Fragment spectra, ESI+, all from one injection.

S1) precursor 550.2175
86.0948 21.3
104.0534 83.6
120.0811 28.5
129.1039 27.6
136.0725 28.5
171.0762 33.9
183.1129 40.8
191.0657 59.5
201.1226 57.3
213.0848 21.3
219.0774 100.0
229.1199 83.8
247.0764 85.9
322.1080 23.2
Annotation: Small ions: 129.1039 C6H13N2O+, 86.0948 C5H12N+. Observed at 2.9 min.

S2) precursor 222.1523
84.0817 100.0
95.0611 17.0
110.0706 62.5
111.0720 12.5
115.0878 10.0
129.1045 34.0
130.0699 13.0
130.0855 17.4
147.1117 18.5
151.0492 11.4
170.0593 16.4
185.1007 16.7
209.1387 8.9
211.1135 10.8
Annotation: Small ions: 84.0817 C5H10N+. Observed at 3.1 min.

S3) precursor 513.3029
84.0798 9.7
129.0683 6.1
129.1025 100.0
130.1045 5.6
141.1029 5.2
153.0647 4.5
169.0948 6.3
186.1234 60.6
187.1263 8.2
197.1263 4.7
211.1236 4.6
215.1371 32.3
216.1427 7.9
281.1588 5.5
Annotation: Ion C23H41N6O7+, likely [M+H]+ of C23H40N6O7; structure open. This scan alone may not settle the call. Confidence 0.75. Observed at 2.5 min.
Structure candidates for C23H40N6O7 [M+H]+, most likely first: CC(=O)NC(C)C(=O)NCC(=O)NC(CCCCN)C(=O)N1CCCC1C(=O)NC(C(=O)O)C(C)C (in silico) (0.10); other (0.90)
Assigned peaks: 211.1236 C14H15N2+; 186.1234 C8H16N3O2+; 141.1029 C7H13N2O+; 129.1025 C6H13N2O+; 129.0683 C10H9+; 84.0798 C5H10N+

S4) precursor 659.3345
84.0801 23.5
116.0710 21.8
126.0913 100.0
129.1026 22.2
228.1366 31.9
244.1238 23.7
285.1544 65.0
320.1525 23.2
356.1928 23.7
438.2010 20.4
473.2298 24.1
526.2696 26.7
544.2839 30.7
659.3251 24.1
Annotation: Tentative composition C27H47N8O11+. Another ion of the same compound would help confirm this. Confidence 0.50. Observed at 2.5 min.
Assigned peaks: 244.1238 C5H18N5O6+; 129.1026 C6H13N2O+; 126.0913 C7H12NO+; 116.0710 C5H10NO2+; 84.0801 C5H10N+

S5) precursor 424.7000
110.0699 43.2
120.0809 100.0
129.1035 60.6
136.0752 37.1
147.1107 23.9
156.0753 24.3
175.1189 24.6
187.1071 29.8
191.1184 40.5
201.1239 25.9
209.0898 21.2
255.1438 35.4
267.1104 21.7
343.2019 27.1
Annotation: Not annotated. Observed at 2.7 min.

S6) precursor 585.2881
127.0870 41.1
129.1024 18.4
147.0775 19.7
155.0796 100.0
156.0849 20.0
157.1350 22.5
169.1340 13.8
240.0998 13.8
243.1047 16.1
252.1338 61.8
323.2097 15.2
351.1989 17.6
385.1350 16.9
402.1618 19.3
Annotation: Tentative composition C25H41N6O10+. This scan alone may not settle the call. Confidence 0.72. Observed at 2.6 min.
Structure candidates for C25H40N6O10 [M+H]+, most likely first: CC(C)C(NC(=O)C1CCCN1C(=O)C1CCCN1C(=O)CN)C(=O)NC(CO)C(=O)NC(CCC(=O)O)C(=O)O (in silico) (0.12); other (0.88)
Assigned peaks: 402.1618 C15H24N5O8+; 252.1338 C12H18N3O3+; 169.1340 C9H17N2O+; 157.1350 C8H17N2O+; 147.0775 C5H11N2O3+; 129.1024 C6H13N2O+; 127.0870 C6H11N2O+

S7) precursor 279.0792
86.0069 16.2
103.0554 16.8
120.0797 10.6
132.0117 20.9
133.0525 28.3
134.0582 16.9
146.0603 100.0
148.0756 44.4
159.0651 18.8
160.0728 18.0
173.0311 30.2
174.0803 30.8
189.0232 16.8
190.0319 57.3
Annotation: [M+H]+ of C13H14N2O3S, probably O=C(O)C1CSC(Cc2c[nH]c3ccc(O)cc23)N1. Likely class: Carboxylic acids and derivatives. Confidence 0.72. Observed at 2.6 min.
Structure candidates for C13H14N2O3S [M+H]+, most likely first: O=C(O)C1CSC(Cc2c[nH]c3ccc(O)cc23)N1 (0.72); other (0.28)
Assigned peaks: 190.0319 C10H8NOS+ loss of C3H7NO2; 148.0756 C9H10NO+ (piece *Cc1c[nH]c2ccc(O)cc12); 146.0603 C9H8NO+ (piece *Cc1c[nH]c2ccc(O)cc12); 132.0117 C4H6NO2S+ (piece *C1NC(C(=O)O)CS1); 120.0797 C8H10N+; 103.0554 C8H7+; 86.0069 C3H4NS+

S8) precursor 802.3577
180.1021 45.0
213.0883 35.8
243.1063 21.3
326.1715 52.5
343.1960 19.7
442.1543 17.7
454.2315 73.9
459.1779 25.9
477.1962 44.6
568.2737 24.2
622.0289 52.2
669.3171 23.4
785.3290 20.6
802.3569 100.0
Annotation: Mass differences fit NH3 to 785.3290. Observed at 2.6 min.

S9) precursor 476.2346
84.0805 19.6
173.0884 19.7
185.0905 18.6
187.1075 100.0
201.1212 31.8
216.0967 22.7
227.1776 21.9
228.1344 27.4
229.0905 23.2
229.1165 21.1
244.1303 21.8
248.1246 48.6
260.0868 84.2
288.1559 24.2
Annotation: Small ions: 84.0805 C5H10N+. Observed at 2.5 min.

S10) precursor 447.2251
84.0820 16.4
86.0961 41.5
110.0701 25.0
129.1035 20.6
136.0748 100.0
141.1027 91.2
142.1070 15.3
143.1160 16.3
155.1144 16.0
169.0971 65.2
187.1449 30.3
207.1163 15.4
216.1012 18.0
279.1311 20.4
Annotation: Small ions: 86.0961 C5H12N+, 84.0820 C5H10N+. Observed at 2.9 min.

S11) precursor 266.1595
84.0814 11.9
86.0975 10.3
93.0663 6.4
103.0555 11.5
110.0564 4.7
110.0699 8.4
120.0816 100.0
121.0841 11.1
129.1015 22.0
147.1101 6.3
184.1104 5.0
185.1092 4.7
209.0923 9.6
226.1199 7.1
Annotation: Mass differences fit C6H12O6 to 86.0975. Small ions: 86.0975 C5H12N+, 84.0814 C5H10N+. Candidate ion formulas, none certain: C11H24NO6+ 0.20. Observed at 2.7 min.

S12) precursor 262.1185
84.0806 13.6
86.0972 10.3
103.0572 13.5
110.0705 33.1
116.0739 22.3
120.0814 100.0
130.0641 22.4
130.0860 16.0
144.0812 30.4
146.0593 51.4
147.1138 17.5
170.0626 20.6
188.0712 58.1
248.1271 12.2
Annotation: Ion C13H16N3O3+, likely [M+H]+ of C13H15N3O3; structure open. Likely class: Carboxylic acids and derivatives. Confidence 0.79. Observed at 2.9 min.
Structure candidates for C13H15N3O3 [M+H]+, most likely first: Glycyl-tryptophan, NCC(=O)NC(Cc1c[nH]c2ccccc12)C(=O)O (0.44); other (0.56)
Assigned peaks: 188.0712 C11H10NO2+ loss of C2H6N2O; 146.0593 C9H8NO+; 144.0812 C10H10N+; 130.0860 C6H12NO2+; 130.0641 C9H8N+; 120.0814 C8H10N+; 110.0705 C5H8N3+; 86.0972 C5H12N+; 84.0806 C5H10N+

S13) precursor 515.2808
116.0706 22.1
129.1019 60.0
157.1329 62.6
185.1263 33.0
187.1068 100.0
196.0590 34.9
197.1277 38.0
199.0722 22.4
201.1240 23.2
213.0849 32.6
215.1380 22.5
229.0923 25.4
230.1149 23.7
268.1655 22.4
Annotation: Small ions: 116.0706 C5H10NO2+. Observed at 2.7 min.

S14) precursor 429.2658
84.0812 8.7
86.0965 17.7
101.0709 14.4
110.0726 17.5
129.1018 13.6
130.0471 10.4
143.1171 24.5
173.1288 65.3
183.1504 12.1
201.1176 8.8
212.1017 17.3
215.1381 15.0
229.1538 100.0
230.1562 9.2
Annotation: Tentative composition C20H37N4O6+. This scan alone may not settle the call. Confidence 0.66. Observed at 3.2 min.
Assigned peaks: 229.1538 C11H21N2O3+; 215.1381 C10H19N2O3+; 212.1017 C9H14N3O3+; 183.1504 C10H19N2O+; 173.1288 C8H17N2O2+; 143.1171 C7H15N2O+; 129.1018 C6H13N2O+; 101.0709 C4H9N2O+; 86.0965 C5H12N+; 84.0812 C5H10N+

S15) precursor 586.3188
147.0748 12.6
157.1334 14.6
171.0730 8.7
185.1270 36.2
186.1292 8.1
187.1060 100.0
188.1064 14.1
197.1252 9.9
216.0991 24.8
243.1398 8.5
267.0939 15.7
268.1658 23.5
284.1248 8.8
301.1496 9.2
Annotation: Ion C25H44N7O9+, likely [M+H]+ of C25H43N7O9; structure open. Likely class: Polypeptides. Confidence 0.87. Observed at 2.8 min.
Assigned peaks: 268.1658 C13H22N3O3+; 197.1252 C5H17N4O4+; 157.1334 C8H17N2O+

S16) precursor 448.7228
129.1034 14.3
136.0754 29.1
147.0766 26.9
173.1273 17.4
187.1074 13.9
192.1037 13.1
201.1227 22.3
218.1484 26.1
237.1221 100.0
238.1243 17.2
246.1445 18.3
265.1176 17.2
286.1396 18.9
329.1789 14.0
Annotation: Not annotated. Observed at 2.7 min.

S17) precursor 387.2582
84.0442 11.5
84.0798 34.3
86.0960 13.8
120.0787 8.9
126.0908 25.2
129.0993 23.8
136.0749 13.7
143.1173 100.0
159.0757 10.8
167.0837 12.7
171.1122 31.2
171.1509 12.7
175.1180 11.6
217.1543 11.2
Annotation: Small ions: 86.0960 C5H12N+, 84.0798 C5H10N+. Observed at 3.0 min.

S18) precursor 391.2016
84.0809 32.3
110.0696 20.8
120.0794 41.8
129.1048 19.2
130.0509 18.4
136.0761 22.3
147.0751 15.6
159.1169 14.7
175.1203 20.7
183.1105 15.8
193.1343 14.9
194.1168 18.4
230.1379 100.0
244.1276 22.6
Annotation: Small ions: 147.0751 C5H11N2O3+, 84.0809 C5H10N+. Observed at 2.7 min.

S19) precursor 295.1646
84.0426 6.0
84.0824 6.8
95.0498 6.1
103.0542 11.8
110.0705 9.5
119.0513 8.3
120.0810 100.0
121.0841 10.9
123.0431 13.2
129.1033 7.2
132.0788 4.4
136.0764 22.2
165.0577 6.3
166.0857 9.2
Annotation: Ion C15H23N2O4+, likely [M+H]+ of C15H22N2O4; structure open. Likely class: Carboxylic acids and derivatives. Confidence 0.73. Observed at 2.7 min.
Structure candidates for C15H22N2O4 [M+H]+, most likely first: 2-(6-aminohexanoylamino)-3-(4-hydroxyphenyl)propanoic acid, NCCCCCC(=O)NC(Cc1ccc(O)cc1)C(=O)O (0.14); H-Leu-Tyr-OH, CC(C)CC(N)C(=O)NC(Cc1ccc(O)cc1)C(=O)O (0.13); Ile-Tyr, CCC(C)C(N)C(=O)NC(Cc1ccc(O)cc1)C(=O)O (0.04); other (0.69)
Assigned peaks: 166.0857 C9H12NO2+; 136.0764 C8H10NO+; 129.1033 C6H13N2O+; 123.0431 C7H7O2+; 120.0810 C8H10N+; 103.0542 C8H7+; 95.0498 C6H7O+; 84.0824 C5H10N+; 84.0426 C4H6NO+

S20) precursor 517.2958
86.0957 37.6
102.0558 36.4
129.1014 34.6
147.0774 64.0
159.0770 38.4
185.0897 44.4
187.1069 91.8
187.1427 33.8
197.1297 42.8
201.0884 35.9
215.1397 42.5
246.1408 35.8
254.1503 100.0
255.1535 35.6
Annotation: Small ions: 102.0558 C4H8NO2+, 86.0957 C5H12N+. Observed at 2.8 min.

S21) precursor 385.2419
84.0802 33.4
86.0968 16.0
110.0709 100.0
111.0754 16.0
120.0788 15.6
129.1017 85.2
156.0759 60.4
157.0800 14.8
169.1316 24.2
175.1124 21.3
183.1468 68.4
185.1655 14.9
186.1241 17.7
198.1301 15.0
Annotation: Small ions: 86.0968 C5H12N+, 84.0802 C5H10N+. Observed at 2.9 min.

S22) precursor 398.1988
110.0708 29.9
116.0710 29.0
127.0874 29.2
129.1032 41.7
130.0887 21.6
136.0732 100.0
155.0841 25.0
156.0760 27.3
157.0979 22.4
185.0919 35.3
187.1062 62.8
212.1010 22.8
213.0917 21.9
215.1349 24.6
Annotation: Small ions: 116.0710 C5H10NO2+. Observed at 2.6 min.

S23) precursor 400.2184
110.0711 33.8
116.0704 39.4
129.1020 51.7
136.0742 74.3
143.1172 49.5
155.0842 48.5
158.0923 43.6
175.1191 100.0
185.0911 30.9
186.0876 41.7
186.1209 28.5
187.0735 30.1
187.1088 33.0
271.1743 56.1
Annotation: Mass differences fit C5H7NO3 to 271.1743. Small ions: 116.0704 C5H10NO2+. Observed at 2.6 min.

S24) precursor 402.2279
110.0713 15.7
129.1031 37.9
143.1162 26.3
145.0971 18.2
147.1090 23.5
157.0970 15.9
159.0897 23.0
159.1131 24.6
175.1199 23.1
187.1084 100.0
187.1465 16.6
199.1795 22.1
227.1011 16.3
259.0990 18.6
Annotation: No confident match or formula. Observed at 3.1 min.

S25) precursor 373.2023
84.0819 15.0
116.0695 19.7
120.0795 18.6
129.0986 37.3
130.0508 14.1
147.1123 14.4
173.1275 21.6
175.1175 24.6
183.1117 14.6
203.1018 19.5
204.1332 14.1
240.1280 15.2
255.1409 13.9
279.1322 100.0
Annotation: Small ions: 116.0695 C5H10NO2+, 84.0819 C5H10N+. Observed at 2.7 min.

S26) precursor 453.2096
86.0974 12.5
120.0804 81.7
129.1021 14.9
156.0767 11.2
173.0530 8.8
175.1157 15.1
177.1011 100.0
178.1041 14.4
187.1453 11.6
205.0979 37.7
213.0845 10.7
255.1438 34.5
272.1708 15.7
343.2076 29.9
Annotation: Mass differences fit C12H20O10 to 129.1021. Small ions: 86.0974 C5H12N+. Observed at 2.9 min.

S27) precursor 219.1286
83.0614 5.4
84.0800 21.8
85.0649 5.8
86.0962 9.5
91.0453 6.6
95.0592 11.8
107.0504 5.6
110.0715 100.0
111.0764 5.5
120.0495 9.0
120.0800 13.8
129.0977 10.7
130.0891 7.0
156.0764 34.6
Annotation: Small ions: 86.0962 C5H12N+, 84.0800 C5H10N+, 83.0614 C4H7N2+. Observed at 3.1 min.

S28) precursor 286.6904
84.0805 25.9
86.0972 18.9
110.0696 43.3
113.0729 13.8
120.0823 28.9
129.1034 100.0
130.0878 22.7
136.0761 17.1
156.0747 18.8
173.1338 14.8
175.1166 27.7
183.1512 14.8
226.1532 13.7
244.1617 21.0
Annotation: Small ions: 86.0972 C5H12N+, 84.0805 C5H10N+. Observed at 3.2 min.

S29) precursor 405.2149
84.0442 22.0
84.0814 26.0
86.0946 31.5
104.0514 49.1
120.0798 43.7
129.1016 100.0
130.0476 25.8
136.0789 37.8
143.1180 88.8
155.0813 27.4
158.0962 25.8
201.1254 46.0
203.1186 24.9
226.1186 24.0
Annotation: Small ions: 86.0946 C5H12N+, 84.0814 C5H10N+. Observed at 3.2 min.

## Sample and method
Organism or sample type: Mus musculus
Mass spectrometer: maXis
This injection: extract: methanol-water (7:3); background: antibiotic treated (ampicillin, vancomycin, neomycin, metronidazole); method: C18 reverse phase, ESI positive, maXis Impact HD; health: healthy; material: duodenum; treatment: gavage of Glycocholic acid
Data set: Antibiotic Mice All Tissue
Accession: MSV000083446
